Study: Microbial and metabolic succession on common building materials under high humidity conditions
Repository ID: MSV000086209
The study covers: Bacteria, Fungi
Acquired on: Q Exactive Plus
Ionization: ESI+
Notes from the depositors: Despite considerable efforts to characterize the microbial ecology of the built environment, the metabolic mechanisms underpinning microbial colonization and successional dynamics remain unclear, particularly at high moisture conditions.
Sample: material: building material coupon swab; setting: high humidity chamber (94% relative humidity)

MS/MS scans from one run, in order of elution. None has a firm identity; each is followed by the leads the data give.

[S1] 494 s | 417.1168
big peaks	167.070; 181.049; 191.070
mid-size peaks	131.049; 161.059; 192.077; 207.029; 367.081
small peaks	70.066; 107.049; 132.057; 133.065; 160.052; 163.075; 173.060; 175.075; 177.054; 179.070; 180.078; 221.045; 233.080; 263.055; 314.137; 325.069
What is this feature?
[M+H]+ of C21H20O9; a weak lead is Cleomiscosin C, COc1cc(C2Oc3c(OC)cc4ccc(=O)oc4c3OC2CO)cc(OC)c1O or something close to it.
Possible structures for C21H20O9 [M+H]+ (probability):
- 16% Cleomiscosin C, COc1cc(C2Oc3c(OC)cc4ccc(=O)oc4c3OC2CO)cc(OC)c1O
- 4% Aleuritin, COc1cc(C2Oc3c(OC)cc4oc(=O)ccc4c3OC2CO)cc(OC)c1O
- 4% Clemiscosin D, COc1cc(C2Oc3c(c(OC)cc4ccc(=O)oc34)OC2CO)cc(OC)c1O
- 76% none of these
Peak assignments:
- m/z 367.081 C20H15O7+
- m/z 325.069 C18H13O6+
- m/z 263.055 C13H11O6+
- m/z 233.080 C13H13O4+
- m/z 221.045 C11H9O5+
- m/z 207.029 C10H7O5+
- m/z 191.070 C11H11O3+
- m/z 181.049 C9H9O4+
- m/z 179.070 C10H11O3+
- m/z 177.054 C10H9O3+
- m/z 175.075 C11H11O2+
- m/z 173.060 C11H9O2+
- m/z 167.070 C9H11O3+
- m/z 163.075 C10H11O2+
- m/z 161.059 C10H9O2+
- m/z 133.065 C9H9O+
- m/z 131.049 C9H7O+
- m/z 107.049 C7H7O+

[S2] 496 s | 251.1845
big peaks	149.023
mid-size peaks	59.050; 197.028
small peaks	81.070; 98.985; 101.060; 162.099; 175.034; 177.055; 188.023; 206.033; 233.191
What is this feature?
Tentative composition C12H27O5+. The call may need more than this one scan. Some main peaks are unassigned, so the spectrum may be mixed.

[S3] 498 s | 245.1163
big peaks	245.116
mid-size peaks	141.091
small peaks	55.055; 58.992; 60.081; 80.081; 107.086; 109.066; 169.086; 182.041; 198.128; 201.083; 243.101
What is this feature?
Tentative composition C15H17O3+.
Peak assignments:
- m/z 245.116 C15H17O3+ precursor
- m/z 169.086 C9H13O3+
- m/z 141.091 C8H13O2+
- m/z 109.066 C7H9O+
- m/z 107.086 C8H11+
- m/z 55.055 C4H7+

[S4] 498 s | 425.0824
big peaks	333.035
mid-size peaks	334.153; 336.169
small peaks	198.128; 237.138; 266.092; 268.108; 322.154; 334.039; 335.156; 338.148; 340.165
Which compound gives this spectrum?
Tentative composition C20H18NaO9+. This ion alone may not settle the call.
Peak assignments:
- m/z 333.035 C17H10NaO6+

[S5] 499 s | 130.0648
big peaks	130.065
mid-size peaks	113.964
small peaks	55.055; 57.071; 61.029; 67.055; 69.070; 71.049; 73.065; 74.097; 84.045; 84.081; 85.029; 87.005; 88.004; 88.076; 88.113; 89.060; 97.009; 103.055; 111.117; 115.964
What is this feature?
Tentative composition C9H8N+. Possibly formed in the source.

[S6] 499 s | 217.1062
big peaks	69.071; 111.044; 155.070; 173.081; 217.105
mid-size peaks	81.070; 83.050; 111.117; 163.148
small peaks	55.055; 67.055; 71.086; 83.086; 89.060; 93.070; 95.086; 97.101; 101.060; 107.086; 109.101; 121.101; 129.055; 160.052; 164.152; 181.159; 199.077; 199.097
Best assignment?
Formula candidates: C10H17O5+ (92% of fragment height). The first would be C10H16O5 as [M+H]+. Assuming C10H17O5+: assigned ions: 199.097 C10H15O4+, 173.081 C8H13O4+, 155.070 C8H11O3+, 129.055 C6H9O3+, 121.101 C9H13+, 111.117 C8H15+, 111.044 C6H7O2+, 109.101 C8H13+, 107.086 C8H11+, 101.060 C5H9O2+, 97.101 C7H13+, 95.086 C7H11+, 93.070 C7H9+, 89.060 C4H9O2+, 83.086 C6H11+, 83.050 C5H7O+, 81.070 C6H9+, 71.086 C5H11+, 69.071 C5H9+, 67.055 C5H7+, 55.055 C4H7+. Losses from the precursor: C6H10O5 to 55.055.

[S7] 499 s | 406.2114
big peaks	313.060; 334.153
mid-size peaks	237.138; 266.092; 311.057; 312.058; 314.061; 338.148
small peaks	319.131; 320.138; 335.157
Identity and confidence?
Tentative composition C24H28N3O3+. This ion alone may not settle the call. Some main peaks are unassigned, so the spectrum may be mixed.

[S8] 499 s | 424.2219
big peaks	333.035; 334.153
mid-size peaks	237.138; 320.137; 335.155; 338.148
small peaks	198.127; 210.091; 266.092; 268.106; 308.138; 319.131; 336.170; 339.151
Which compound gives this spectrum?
Likely formula C24H29N3O4 ([M+H]+, ion C24H30N3O4+).

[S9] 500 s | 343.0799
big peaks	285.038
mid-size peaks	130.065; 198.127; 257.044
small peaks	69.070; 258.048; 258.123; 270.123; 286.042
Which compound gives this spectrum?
Likely formula C18H14O7 ([M+H]+, ion C18H15O7+).
Peak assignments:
- m/z 285.038 C15H9O6+
- m/z 257.044 C14H9O5+

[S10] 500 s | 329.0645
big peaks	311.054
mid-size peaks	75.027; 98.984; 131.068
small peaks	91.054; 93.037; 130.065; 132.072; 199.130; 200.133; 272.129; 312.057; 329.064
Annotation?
Likely formula C17H12O7 ([M+H]+, ion C17H13O7+).
Peak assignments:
- m/z 329.064 C17H13O7+ precursor
- m/z 311.054 C17H11O6+
- m/z 91.054 C7H7+

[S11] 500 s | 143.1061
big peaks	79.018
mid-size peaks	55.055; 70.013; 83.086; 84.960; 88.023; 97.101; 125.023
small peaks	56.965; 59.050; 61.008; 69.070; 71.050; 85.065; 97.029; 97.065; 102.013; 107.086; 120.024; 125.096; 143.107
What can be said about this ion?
Likely formula C8H14O2 ([M+H]+, ion C8H15O2+). Some main peaks are unassigned, so the spectrum may be mixed.

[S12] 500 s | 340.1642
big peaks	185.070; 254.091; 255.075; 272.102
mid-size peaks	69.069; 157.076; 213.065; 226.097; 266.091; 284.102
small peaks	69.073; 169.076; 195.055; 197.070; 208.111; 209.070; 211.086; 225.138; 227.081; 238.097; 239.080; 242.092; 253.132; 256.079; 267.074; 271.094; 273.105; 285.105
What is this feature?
Likely formula C19H21N3O3 ([M+H]+, ion C19H22N3O3+).
Possible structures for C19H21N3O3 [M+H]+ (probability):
- 16% C=CC(C)(C)c1[nH]c2ccccc2c1C=C1NC(=O)C(C)(O)NC1=O
- 6% Cristatumin A, C=CC(C)(C)c1[nH]c2ccccc2c1C=C1NC(=O)C(CO)NC1=O
- 78% none of these
Peak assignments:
- m/z 284.102 C15H14N3O3+
- m/z 272.102 C14H14N3O3+
- m/z 271.094 C14H13N3O3+•
- m/z 266.091 C15H12N3O2+
- m/z 254.091 C14H12N3O2+
- m/z 253.132 C16H17N2O+
- m/z 242.092 C13H12N3O2+
- m/z 238.097 C14H12N3O+
- m/z 227.081 C13H11N2O2+
- m/z 226.097 C13H12N3O+
- m/z 225.138 C15H17N2+
- m/z 213.065 C12H9N2O2+
- m/z 211.086 C13H11N2O+
- m/z 209.070 C13H9N2O+
- m/z 208.111 C15H14N+
- m/z 197.070 C12H9N2O+
- m/z 195.055 C12H7N2O+
- m/z 185.070 C11H9N2O+
- m/z 169.076 C11H9N2+
- m/z 157.076 C10H9N2+

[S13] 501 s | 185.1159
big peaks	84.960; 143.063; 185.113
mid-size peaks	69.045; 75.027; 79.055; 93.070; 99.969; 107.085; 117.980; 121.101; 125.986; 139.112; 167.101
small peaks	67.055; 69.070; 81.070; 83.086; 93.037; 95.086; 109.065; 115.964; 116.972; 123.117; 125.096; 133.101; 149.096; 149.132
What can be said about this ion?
Losses from the precursor: 2 H2O to 149.096, CH2O2 to 139.112, CH2O2 + H2O to 121.101. Fragments with one fitting formula: 139.112 C9H15O+, 133.101 C10H13+, 125.096 C8H13O+, 123.117 C9H15+, 121.101 C9H13+, 109.065 C7H9O+, 107.085 C8H11+, 95.086 C7H11+, 93.070 C7H9+, 83.086 C6H11+, 81.070 C6H9+, 79.055 C6H7+, 69.070 C5H9+, 67.055 C5H7+.

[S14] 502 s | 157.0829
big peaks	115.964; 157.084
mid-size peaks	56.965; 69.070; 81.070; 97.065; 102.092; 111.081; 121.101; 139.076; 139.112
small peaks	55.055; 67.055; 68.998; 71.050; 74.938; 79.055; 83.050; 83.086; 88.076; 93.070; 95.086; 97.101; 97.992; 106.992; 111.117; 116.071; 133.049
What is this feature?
The ion is C6H14NaO3+. This ion alone may not settle the call.

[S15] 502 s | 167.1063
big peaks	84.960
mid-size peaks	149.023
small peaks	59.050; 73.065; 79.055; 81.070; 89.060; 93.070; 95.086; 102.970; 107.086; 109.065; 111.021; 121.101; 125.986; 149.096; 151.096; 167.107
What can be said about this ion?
Likely formula C10H14O2 ([M+H]+, ion C10H15O2+). Some main peaks are unassigned, so the spectrum may be mixed.

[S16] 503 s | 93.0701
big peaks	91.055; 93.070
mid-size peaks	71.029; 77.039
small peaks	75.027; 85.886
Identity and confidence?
Tentative composition C7H9+.

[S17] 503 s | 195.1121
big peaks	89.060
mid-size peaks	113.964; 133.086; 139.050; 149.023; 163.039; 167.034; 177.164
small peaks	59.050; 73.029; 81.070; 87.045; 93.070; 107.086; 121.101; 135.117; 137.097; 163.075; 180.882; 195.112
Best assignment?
Likely formula C10H14N2O2 ([M+H]+, ion C10H15N2O2+).

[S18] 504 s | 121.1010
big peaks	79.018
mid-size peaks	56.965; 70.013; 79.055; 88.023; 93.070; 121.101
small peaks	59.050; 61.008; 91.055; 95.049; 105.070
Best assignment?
The ion is C9H13+. A better scan would help confirm this. Some main peaks are unassigned, so the spectrum may be mixed.

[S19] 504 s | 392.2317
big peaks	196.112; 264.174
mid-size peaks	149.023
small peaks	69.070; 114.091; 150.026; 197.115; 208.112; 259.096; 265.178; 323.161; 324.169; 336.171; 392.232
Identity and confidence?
Likely formula C24H29N3O2 ([M+H]+, ion C24H30N3O2+).
Peak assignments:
- m/z 392.232 C24H30N3O2+ precursor
- m/z 336.171 C20H22N3O2+
- m/z 264.174 C19H22N+
- m/z 208.112 C15H14N+
- m/z 196.112 C14H14N+
- m/z 114.091 C6H12NO+
- m/z 69.070 C5H9+
